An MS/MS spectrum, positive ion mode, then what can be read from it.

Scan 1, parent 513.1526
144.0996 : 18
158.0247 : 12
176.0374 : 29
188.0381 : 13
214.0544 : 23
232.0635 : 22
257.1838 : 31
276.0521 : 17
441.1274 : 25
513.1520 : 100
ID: Not annotated. Retention 663 s.

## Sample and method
Source given for the study: vinegar
Instrument: Agilent 5977B,  TripleTOF5600
Material: commercial vinegar
Dataset: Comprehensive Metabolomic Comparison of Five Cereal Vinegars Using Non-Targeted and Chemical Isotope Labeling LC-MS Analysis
